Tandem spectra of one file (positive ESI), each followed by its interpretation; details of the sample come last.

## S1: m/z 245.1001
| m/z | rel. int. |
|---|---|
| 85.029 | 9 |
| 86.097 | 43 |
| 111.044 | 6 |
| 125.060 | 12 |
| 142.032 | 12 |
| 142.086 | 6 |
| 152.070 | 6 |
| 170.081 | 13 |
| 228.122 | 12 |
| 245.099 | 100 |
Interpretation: Fragments with one fitting formula: 86.097 C5H12N+. No formula scored well. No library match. Retention time: 2.5 min.

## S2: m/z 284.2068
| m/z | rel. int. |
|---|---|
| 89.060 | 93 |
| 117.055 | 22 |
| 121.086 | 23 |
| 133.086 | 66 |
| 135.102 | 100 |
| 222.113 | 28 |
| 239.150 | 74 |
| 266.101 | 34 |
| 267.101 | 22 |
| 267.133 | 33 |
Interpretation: Fragments with one fitting formula: 135.102 C6H15O3+, 121.086 C5H13O3+. No formula scored well. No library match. Retention time: 2.5 min.

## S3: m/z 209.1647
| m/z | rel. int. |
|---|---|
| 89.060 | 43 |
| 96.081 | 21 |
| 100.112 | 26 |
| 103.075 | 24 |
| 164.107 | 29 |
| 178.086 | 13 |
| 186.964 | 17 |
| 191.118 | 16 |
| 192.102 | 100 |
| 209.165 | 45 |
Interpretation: Fragments with one fitting formula: 100.112 C6H14N+, 96.081 C6H10N+. No formula scored well. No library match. Retention time: 2.5 min.

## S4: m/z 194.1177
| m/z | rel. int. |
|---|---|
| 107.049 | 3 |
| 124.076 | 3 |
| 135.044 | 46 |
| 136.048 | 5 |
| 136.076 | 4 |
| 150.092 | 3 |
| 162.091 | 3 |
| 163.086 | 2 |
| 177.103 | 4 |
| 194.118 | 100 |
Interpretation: No formula scored well. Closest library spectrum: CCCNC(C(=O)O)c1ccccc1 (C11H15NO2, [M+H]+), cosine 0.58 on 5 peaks; too weak to name it. Retention time: 2.5 min.

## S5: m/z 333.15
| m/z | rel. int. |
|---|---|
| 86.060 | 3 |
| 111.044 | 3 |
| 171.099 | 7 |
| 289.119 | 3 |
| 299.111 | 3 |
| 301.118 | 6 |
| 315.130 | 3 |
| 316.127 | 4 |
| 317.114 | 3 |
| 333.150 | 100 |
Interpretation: Fragments with one fitting formula: 86.060 C4H8NO+. No formula scored well. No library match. Retention time: 2.5 min.

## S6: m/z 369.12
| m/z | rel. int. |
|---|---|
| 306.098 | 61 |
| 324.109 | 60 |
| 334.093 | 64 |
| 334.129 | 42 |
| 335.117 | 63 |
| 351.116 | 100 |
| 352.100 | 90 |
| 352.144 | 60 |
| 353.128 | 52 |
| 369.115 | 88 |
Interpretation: Reads as metal adduct ion. (p = 0.52). Retention time: 2.5 min.

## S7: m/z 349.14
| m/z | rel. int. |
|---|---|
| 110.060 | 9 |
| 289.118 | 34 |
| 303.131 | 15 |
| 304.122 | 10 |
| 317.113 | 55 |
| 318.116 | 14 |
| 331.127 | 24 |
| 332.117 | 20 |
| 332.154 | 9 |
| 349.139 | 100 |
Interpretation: No formula scored well. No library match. Retention time: 2.5 min.

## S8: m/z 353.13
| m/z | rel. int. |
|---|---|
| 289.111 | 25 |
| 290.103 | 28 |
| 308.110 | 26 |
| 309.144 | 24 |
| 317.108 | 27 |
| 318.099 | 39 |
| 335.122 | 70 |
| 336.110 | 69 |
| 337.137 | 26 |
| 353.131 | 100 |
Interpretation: No formula scored well. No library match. Retention time: 2.5 min.

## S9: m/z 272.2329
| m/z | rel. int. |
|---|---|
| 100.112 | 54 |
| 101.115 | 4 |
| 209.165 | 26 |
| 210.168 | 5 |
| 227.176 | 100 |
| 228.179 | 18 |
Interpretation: Fragments with one fitting formula: 100.112 C6H14N+. No formula scored well. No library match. Retention time: 2.6 min.

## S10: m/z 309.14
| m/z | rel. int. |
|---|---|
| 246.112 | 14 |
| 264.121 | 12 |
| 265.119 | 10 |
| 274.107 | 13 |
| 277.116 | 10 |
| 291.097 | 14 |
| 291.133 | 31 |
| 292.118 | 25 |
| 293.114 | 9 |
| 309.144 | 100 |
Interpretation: Probably not a sample metabolite as such: calcium adduct ion, CaC12H29O4S+. (p = 0.65). Retention time: 2.6 min.

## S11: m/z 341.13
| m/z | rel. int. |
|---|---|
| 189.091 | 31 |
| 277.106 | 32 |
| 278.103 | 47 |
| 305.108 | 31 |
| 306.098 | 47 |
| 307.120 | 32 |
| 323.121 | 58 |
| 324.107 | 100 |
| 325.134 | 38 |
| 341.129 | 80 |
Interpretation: Reads as metal adduct ion. (p = 0.65). Retention time: 2.6 min.

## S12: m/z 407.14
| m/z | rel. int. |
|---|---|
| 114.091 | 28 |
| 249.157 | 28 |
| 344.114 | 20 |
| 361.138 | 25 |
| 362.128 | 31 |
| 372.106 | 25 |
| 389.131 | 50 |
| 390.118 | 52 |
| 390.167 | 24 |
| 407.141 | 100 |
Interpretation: No formula scored well. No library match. Retention time: 2.6 min.

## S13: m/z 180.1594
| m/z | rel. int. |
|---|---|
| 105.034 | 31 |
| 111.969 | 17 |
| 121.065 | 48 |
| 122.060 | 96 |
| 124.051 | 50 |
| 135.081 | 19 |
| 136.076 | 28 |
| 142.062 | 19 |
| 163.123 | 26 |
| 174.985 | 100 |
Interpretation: No formula scored well. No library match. Retention time: 2.6 min.

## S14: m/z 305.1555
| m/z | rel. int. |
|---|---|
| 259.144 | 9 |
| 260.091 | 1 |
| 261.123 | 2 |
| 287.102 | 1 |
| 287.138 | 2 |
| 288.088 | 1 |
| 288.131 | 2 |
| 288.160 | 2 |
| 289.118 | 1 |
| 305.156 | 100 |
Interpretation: No formula scored well. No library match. Retention time: 2.6 min.

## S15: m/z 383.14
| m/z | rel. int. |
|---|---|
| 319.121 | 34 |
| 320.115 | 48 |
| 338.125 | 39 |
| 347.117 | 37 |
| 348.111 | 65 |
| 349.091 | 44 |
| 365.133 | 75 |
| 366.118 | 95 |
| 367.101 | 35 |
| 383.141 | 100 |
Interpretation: No formula scored well. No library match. Retention time: 2.6 min.

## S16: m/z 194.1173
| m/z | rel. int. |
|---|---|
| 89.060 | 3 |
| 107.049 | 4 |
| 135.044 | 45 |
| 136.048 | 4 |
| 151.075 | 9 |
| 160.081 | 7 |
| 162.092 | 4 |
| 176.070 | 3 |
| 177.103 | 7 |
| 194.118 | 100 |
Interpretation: Fragments with one fitting formula: 89.060 C4H9O2+. No formula scored well. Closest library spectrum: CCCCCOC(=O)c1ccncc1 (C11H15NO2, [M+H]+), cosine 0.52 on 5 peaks; too weak to name it. Retention time: 2.6 min.

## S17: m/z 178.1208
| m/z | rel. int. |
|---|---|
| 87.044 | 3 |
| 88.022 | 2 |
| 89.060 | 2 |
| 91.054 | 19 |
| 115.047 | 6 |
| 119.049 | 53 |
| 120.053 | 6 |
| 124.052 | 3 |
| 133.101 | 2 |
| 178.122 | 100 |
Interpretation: Fragments with one fitting formula: 91.054 C7H7+, 87.044 C4H7O2+. No formula scored well. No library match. Retention time: 2.6 min.

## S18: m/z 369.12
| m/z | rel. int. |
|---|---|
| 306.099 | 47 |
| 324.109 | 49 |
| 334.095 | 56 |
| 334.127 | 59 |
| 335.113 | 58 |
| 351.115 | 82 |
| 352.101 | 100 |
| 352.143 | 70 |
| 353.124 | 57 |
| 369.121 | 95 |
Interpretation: Reads as metal adduct ion. (p = 0.52). Retention time: 2.6 min.

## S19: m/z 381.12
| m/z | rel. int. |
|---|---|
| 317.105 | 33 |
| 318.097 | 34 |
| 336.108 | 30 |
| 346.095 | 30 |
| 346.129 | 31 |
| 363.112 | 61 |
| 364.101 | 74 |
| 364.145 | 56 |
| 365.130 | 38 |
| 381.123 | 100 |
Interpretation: Reads as metal adduct ion. (p = 0.64). Retention time: 2.6 min.

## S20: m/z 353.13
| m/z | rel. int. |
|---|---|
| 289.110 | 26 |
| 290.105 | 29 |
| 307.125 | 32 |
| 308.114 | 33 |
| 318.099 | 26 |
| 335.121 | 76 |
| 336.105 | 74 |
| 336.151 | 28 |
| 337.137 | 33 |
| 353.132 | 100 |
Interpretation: No formula scored well. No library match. Retention time: 2.6 min.

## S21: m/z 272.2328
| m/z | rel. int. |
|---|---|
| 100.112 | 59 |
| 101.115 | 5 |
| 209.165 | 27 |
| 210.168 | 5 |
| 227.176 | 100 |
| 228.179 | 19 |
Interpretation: Fragments with one fitting formula: 100.112 C6H14N+. No formula scored well. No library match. Retention time: 2.7 min.

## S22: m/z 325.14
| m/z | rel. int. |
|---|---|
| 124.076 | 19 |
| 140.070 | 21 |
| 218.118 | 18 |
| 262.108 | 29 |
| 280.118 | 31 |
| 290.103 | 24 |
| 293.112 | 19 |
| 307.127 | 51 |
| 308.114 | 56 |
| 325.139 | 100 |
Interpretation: No formula scored well. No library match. Retention time: 2.7 min.

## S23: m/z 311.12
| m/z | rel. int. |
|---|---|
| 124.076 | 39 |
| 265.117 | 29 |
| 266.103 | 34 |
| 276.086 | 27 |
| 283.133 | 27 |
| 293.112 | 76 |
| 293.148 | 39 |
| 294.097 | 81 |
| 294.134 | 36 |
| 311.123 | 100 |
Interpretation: No formula scored well. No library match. Retention time: 2.7 min.

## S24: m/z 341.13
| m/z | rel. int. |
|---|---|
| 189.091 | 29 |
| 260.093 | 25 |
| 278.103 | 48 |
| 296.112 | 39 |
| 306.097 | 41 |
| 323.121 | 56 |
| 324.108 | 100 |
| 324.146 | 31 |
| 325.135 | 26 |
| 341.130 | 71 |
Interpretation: Reads as metal adduct ion. (p = 0.65). Retention time: 2.7 min.

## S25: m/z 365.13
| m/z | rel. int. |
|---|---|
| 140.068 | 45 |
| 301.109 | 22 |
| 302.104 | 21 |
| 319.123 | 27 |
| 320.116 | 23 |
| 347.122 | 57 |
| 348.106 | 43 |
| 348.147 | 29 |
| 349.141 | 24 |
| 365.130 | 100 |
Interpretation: No formula scored well. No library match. Retention time: 2.7 min.

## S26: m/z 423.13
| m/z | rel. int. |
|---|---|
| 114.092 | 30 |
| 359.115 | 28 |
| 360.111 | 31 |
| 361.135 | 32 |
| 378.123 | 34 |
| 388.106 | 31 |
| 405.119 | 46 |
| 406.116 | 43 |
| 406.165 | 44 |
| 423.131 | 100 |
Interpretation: No formula scored well. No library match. Retention time: 2.7 min.

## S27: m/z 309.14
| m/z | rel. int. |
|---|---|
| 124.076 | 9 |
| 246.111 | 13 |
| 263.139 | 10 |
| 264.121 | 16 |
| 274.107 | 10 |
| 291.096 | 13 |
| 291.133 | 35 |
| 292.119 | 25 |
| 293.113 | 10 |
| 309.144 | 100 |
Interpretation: No formula scored well. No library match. Retention time: 2.7 min.

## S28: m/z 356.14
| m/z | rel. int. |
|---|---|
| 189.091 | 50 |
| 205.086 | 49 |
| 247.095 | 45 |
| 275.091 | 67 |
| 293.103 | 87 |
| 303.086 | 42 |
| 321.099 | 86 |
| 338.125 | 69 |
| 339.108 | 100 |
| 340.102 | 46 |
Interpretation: No formula scored well. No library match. Retention time: 2.7 min.

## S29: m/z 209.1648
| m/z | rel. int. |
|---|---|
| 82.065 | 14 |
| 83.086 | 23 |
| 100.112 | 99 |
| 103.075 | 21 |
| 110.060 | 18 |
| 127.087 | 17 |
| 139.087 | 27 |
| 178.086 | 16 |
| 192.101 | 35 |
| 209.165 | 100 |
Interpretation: Fragments with one fitting formula: 100.112 C6H14N+, 83.086 C6H11+, 82.065 C5H8N+. No formula scored well. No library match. Retention time: 2.7 min.

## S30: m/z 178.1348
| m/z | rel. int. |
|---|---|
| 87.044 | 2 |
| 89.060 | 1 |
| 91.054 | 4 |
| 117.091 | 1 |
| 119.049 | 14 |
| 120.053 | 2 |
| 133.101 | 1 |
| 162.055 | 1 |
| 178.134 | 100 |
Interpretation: Fragments with one fitting formula: 91.054 C7H7+. No formula scored well. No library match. Retention time: 2.7 min.

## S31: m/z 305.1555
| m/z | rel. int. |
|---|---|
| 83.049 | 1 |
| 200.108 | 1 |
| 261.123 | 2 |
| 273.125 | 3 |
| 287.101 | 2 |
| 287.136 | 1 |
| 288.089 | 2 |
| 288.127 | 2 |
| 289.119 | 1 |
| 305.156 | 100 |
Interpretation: No formula scored well. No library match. Retention time: 2.7 min.

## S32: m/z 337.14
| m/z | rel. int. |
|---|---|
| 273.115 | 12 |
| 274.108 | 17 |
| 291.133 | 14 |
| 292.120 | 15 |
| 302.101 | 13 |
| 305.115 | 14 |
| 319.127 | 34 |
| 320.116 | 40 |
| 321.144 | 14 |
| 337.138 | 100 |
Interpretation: No formula scored well. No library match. Retention time: 2.7 min.

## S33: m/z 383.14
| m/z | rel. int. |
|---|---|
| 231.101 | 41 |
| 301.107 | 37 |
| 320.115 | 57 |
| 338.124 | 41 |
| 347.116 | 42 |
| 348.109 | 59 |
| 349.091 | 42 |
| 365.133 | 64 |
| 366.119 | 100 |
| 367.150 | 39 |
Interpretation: Reads as metal adduct ion. (p = 0.67). Retention time: 2.7 min.

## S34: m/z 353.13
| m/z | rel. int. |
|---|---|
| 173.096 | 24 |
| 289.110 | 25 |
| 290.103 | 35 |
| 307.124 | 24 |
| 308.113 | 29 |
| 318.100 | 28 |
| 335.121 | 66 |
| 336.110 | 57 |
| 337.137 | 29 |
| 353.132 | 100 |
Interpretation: No formula scored well. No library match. Retention time: 2.7 min.

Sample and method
Source given for the study: environmental samples
Instrument: Q Exactive
Preparation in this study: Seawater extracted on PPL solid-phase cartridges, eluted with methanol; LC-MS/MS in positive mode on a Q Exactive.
Material: seawater dissolved organic matter
Extract: PPL solid-phase extraction
Method: positive mode
Project: Marine DOM Hawaii K-Bay Survey
